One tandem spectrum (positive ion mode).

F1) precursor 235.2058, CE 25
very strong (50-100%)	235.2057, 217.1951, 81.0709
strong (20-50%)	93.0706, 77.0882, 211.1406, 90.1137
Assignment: Best ion formula, uncertain: C16H27O+. RT 21.7 min.
Fragment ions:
  81.0709: C6H9+ (C10H18O lost)
  93.0706: C7H9+ (C9H18O lost)
  217.1951: C16H25+ (H2O lost)
  235.2057: C16H27O+ (precursor)
Ranked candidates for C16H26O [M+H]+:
  C=C1C2CC(CC2C2CCCC(O)C2)C1(C)C (0.11)
  CC1=C(CCC2CCC=CC2O)CC(C)CC1 (0.08)
  10-tert-butyltetracyclo[6.2.1.13,6.02,7]dodecan-4-ol, CC(C)(C)C1CC2CC1C1C3CC(CC3O)C21 (0.06)
  9-tert-butyltetracyclo[6.2.1.13,6.02,7]dodecan-4-ol, CC(C)(C)C1CC2CC1C1C3CC(O)C(C3)C21 (0.05)
  CC12CCCC3CC1C1(CCCC1)C(O)C32C (0.05)
  other (0.65)

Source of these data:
Mass spectrometer: Thermo Q Exactive Orbitrap
This injection: method: positive ion mode; run type: pooled QC; sample source: Renal cancer cells (RCC4) Factor Value[Ion; material: Renal cancer cells (RCC4); chromatography: Reversed phase; ACQUITY UPLC CSH C18 (150 x 2.1mm,1.7um)
Project: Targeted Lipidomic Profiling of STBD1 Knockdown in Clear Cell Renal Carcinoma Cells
